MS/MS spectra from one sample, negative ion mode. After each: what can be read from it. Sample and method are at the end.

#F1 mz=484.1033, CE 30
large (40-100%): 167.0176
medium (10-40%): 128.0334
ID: Likely formula C19H23N3O10S ([M-H]-, ion C19H22N3O10S-). This scan alone may not settle the call. tR 173 s.
Possible structures for C19H23N3O10S [M-H]- (probability): NC(CCC(=O)NC(CSc1c(C=CC(=O)O)ccc(O)c1O)C(=O)NCC(=O)O)C(=O)O (0.31); NC(CCC(=O)NC(CSC(=Cc1ccc(O)c(O)c1)C(=O)O)C(=O)NCC(=O)O)C(=O)O (0.05); other (0.64)
Annotated peaks: 167.0176 C8H7O2S-

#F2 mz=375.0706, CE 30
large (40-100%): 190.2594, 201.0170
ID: [M+Na-2H]- of C16H18O9; probably Chlorogenic Acid, O=C(C=Cc1ccc(O)c(O)c1)OC1CC(O)(C(=O)O)CC(O)C1O or a near isomer. Likely class: Cinnamic acids and derivatives. Another ion of the same compound would help confirm this. tR 173 s.
Annotated peaks: 201.0170 C9H6NaO4-

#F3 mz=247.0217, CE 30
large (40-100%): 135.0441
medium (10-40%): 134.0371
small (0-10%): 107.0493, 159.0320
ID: Best ion formula, uncertain: C10H8NaO6-. Another ion of the same compound would help confirm this. tR 174 s.
Annotated peaks: 135.0441 C8H7O2-; 134.0371 C8H6O2-•; 107.0493 C7H7O-

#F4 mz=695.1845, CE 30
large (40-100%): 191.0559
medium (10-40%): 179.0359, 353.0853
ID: Likely formula C31H36O18 ([M-H]-, ion C31H35O18-). tR 176 s.
Annotated peaks: 191.0559 C7H11O6-

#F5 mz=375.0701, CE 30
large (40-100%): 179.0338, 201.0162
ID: Likely Chlorogenic Acid, O=C(C=Cc1ccc(O)c(O)c1)OC1CC(O)(C(=O)O)CC(O)C1O (C16H18O9, [M+Na-2H]-). Likely class: Organooxygen compounds. Another ion of the same compound would help confirm this. tR 184 s.
Annotated peaks: 201.0162 C9H6NaO4-; 179.0338 C9H7O4- caffeate

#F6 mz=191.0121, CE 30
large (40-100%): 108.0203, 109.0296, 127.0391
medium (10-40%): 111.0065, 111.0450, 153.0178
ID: Mass differences fit HPO3 to 111.0450. Low-mass fragments fit 111.0450 C6H7O2-, 109.0296 C6H5O2-. The spectrum may be mixed. tR 184 s.

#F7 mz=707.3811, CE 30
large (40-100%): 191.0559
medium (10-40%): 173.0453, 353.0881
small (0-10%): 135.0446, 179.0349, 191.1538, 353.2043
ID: Ranked ion formulas (unconfirmed): C41H55O10- (score 0.73, explains 89%); C33H59N2O12S- (score 0.23, explains 94%). Top candidate: [M-H]- of C41H56O10. If C41H55O10-: fragment formulas: 353.0881 C16H17O9-, 191.0559 C7H11O6-, 179.0349 C9H7O4-, 173.0453 C7H9O5-. The spectrum may be mixed. tR 186 s.

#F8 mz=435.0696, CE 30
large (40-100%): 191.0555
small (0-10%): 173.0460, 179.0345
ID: Best ion formula, uncertain: C17H20ClO11-. Another ion of the same compound would help confirm this. tR 188 s.
Annotated peaks: 191.0555 C7H11O6-

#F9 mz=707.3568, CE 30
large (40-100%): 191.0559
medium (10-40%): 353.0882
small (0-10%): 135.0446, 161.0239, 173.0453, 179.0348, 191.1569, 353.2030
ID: Unassigned. The spectrum may be mixed. tR 188 s.

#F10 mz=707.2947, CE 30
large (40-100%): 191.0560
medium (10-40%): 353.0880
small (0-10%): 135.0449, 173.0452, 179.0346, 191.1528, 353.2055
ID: Ranked ion formulas (unconfirmed): C35H47O15- (score 0.67, explains 92%); C36H43N4O11- (score 0.08, explains 100%). Top candidate: [M-H]- of C35H48O15. If C35H47O15-: fragment formulas: 353.0880 C16H17O9-, 191.0560 C7H11O6-, 179.0346 C9H7O4-, 173.0452 C7H9O5-. The spectrum may be mixed. tR 189 s.

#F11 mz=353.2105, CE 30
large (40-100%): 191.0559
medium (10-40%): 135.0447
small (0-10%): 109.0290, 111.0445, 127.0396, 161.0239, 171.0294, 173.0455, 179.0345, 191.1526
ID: Ranked ion formulas (unconfirmed): C16H34O6P- (score 0.87, explains 96%). Top candidate: [M-H]- of C16H35O6P. The spectrum may be mixed. tR 190 s.

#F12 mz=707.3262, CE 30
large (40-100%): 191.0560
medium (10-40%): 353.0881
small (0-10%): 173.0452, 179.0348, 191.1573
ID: Ranked ion formulas (unconfirmed): C29H56O17P- (score 0.73, explains 100%). Top candidate: [M-H]- of C29H57O17P. If C29H56O17P-: fragments: 353.0881 C16H17O9-, 191.0560 C7H11O6-, 179.0348 C9H7O4-, 173.0452 C7H9O5-. The spectrum may be mixed. tR 190 s.

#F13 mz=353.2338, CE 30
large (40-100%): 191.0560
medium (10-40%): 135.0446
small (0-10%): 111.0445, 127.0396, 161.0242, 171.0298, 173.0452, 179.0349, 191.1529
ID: The ion is C20H33O5-. Some main peaks are unassigned, so the spectrum may be mixed. The spectrum may be mixed. tR 192 s.

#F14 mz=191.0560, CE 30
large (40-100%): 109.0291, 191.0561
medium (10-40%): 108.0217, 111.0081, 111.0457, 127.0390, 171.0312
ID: [M+HCOO]- of C6H10O4; best candidate, uncertain: Conduritol, OC1C=CC(O)C(O)C1O. This scan alone may not settle the call. tR 194 s.
Possible structures for C6H10O4 [M+HCOO]- (probability): Conduritol, OC1C=CC(O)C(O)C1O (0.57); other (0.43)
Annotated peaks: 191.0561 C7H11O6- precursor; 127.0390 C6H7O3- loss of CH2O2 + H2O; 111.0457 C6H7O2- loss of CH4O4; 111.0081 C5H3O3- loss of C2H8O3; 109.0291 C6H5O2- loss of CH6O4; 108.0217 C6H4O2-•

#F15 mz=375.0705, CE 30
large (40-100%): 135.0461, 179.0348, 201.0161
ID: Likely Chlorogenic Acid, O=C(C=Cc1ccc(O)c(O)c1)OC1CC(O)(C(=O)O)CC(O)C1O (C16H18O9, [M+Na-2H]-). Likely class: Cinnamic acids and derivatives. Another ion of the same compound would help confirm this. tR 195 s.
Annotated peaks: 201.0161 C9H6NaO4-; 179.0348 C9H7O4- caffeate

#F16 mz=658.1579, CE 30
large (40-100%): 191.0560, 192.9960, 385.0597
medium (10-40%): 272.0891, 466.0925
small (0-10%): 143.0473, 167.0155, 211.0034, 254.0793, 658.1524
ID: Best ion formula, uncertain: C26H32N3O15S-. tR 195 s.
Annotated peaks: 658.1524 C26H32N3O15S- precursor; 385.0597 C16H17O9S-; 272.0891 C10H14N3O6-; 192.9960 C9H5O3S-; 191.0560 C7H11O6-

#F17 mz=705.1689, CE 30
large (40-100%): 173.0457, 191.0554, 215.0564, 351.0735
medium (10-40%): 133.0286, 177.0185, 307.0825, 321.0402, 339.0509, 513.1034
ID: The ion is C32H33O18-. Likely class: Organooxygen compounds. tR 196 s.
Annotated peaks: 513.1034 C25H21O12-; 339.0509 C18H11O7-; 307.0825 C15H15O7-; 215.0564 C9H11O6-; 191.0554 C7H11O6-; 177.0185 C9H5O4-; 173.0457 C7H9O5-; 133.0286 C8H5O2-

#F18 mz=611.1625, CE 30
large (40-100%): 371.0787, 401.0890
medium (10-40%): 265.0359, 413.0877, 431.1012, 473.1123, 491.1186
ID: Likely formula C27H32O16 ([M-H]-, ion C27H31O16-). tR 199 s.
Possible structures for C27H32O16 [M-H]- (probability): Hydroxysafflor Yellow A, O=C1C(=C(O)C=Cc2ccc(O)cc2)C(O)=C(C2OC(CO)C(O)C(O)C2O)C(=O)C1(O)C1OC(CO)C(O)C(O)C1O (0.05); O=C(CC(=O)c1c(O)c(C2OC(CO)C(O)C(O)C2O)c(O)c(C2OC(CO)C(O)C(O)C2O)c1O)c1ccc(O)cc1 (0.04); O=C1CC(O)(c2ccc(O)cc2)Oc2c1c(O)c(C1OC(CO)C(O)C(O)C1O)c(O)c2C1OC(CO)C(O)C(O)C1O (0.04); O=C1CC(c2ccc(O)c(O)c2)Oc2c1c(O)c(C1OC(CO)C(O)C(O)C1O)c(O)c2C1OC(CO)C(O)C(O)C1O (in silico) (0.03); other (0.84)
Annotated peaks: 491.1186 C23H23O12-; 473.1123 C16H25O16-; 413.0877 C21H17O9-; 401.0890 C20H17O9-; 265.0359 C12H9O7-

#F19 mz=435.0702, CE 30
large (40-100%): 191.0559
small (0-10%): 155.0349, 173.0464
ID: Best ion formula, uncertain: C17H20ClO11-. Another ion of the same compound would help confirm this. tR 199 s.
Annotated peaks: 191.0559 C7H11O6-; 155.0349 C7H7O4-

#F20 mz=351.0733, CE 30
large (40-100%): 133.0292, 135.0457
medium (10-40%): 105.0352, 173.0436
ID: [M-H]- of C16H16O9; a weak lead is Chlorogenoquinone (Not validated), O=C(C=CC1=CC(=O)C(=O)C=C1)OC1CC(O)(C(=O)O)CC(O)C1O or something close to it. tR 199 s.
Possible structures for C16H16O9 [M-H]- (probability): Chlorogenoquinone (Not validated), O=C(C=CC1=CC(=O)C(=O)C=C1)OC1CC(O)(C(=O)O)CC(O)C1O (0.30); other (0.70)
Annotated peaks: 135.0457 C8H7O2-; 133.0292 C8H5O2-; 105.0352 C7H5O-

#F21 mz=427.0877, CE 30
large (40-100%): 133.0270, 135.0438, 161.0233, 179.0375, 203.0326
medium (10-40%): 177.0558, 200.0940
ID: The ion is C18H19O12-. This scan alone may not settle the call. Some main peaks are unassigned, so the spectrum may be mixed. tR 201 s.

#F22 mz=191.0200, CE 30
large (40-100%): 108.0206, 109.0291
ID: The ion is C6H7O7-. This scan alone may not settle the call. The spectrum may be mixed. tR 201 s.

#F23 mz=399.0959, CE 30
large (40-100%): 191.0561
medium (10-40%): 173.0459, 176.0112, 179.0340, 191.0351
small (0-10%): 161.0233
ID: Best ion formula, uncertain: C17H19O11-. tR 201 s.
Annotated peaks: 191.0561 C7H11O6-; 191.0351 C10H7O4-; 179.0340 C9H7O4-; 173.0459 C7H9O5-; 161.0233 C9H5O3-

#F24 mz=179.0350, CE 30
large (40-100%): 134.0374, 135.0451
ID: [M-H]- of C9H8O4; probably Caffeic acid, O=C(O)C=Cc1ccc(O)c(O)c1 or a near isomer. tR 202 s.
Possible structures for C9H8O4 [M-H]- (probability): Caffeic acid, O=C(O)C=Cc1ccc(O)c(O)c1 (0.37); other (0.63)
Annotated peaks: 135.0451 C8H7O2- loss of CO2; 134.0374 C8H6O2-•

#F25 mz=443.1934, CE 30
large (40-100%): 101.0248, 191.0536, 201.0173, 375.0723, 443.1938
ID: Best ion formula, uncertain: C21H31O10-. This scan alone may not settle the call. Some main peaks are unassigned, so the spectrum may be mixed. tR 203 s.

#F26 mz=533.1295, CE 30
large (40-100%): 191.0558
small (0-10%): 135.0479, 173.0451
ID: Likely formula C25H26O13 ([M-H]-, ion C25H25O13-). Likely class: Organooxygen compounds. tR 203 s.
Annotated peaks: 191.0558 C7H11O6-; 173.0451 C7H9O5-

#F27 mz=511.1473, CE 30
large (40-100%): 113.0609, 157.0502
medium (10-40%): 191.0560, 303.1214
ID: Likely formula C22H26O11 ([M+HCOO]-, ion C23H27O13-). Likely class: Flavonoids. This scan alone may not settle the call. tR 203 s.
Possible structures for C22H26O11 [M+HCOO]- (probability): COc1cc(C2Oc3cc(O)cc(OC4OC(CO)C(O)C(O)C4O)c3CC2O)ccc1O (in silico) (0.16); Symplocoside, COc1cc(C2Oc3cc(OC4OC(CO)C(O)C(O)C4O)cc(O)c3CC2O)ccc1O (0.09); COc1ccc(C2Oc3cc(OC4OC(CO)C(O)C(O)C4O)cc(O)c3CC2O)cc1O (0.04); other (0.71)
Annotated peaks: 191.0560 C7H11O6-; 157.0502 C7H9O4-; 113.0609 C6H9O2-

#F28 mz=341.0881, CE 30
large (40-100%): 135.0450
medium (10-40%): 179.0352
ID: [M-H]- of C15H18O9; probably Caffeic acid hexoside, O=C(C=Cc1ccc(O)c(O)c1)OC1OC(CO)C(O)C(O)C1O or a near isomer. tR 204 s.
Possible structures for C15H18O9 [M-H]- (probability): Caffeic acid hexoside, O=C(C=Cc1ccc(O)c(O)c1)OC1OC(CO)C(O)C(O)C1O (0.13); O=C(C=Cc1ccc(O)c(O)c1)OC1C(O)C(O)C(O)C(O)C1O (0.05); O=CC(OC(=O)C=Cc1ccc(O)c(O)c1)C(O)C(O)C(O)CO (0.05); Glucocaffeic acid, O=C(O)C=Cc1ccc(OC2OC(CO)C(O)C(O)C2O)c(O)c1 (0.04); Caffeic acid 3-glucoside, O=C(O)C=Cc1ccc(O)c(OC2OC(CO)C(O)C(O)C2O)c1 (0.03); other (0.70)
Annotated peaks: 179.0352 C9H7O4-; 135.0450 C8H7O2-

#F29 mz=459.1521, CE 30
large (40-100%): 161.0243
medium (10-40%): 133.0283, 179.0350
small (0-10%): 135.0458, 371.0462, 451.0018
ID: [M-H]- of C20H28O12; a weak lead is CC(O)(CO)C(O)COC1OC(COC(=O)C=Cc2ccc(O)c(O)c2)C(O)C(O)C1O or something close to it. Likely class: Fatty Acyls. tR 204 s.
Annotated peaks: 179.0350 C9H7O4-; 161.0243 C9H5O3-; 135.0458 C8H7O2-

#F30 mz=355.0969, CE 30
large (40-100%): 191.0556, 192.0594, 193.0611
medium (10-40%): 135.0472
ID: Best ion formula, uncertain: C16H17O9-. What was isolated is the M+2 isotope of that ion. tR 205 s.

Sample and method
Organism or sample type: Ipomoea batatas
Mass spectrometer: Shimadzu LCMS-9030
Extract: 80% methanol
Material: leaves
Method: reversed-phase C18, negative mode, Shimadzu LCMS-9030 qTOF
Strain: Blesbok
Sample metadata: chromatography: Reversed phase; Shim pack Velox C18 (100 x 2.1 mm, 2.7 um)
Dataset: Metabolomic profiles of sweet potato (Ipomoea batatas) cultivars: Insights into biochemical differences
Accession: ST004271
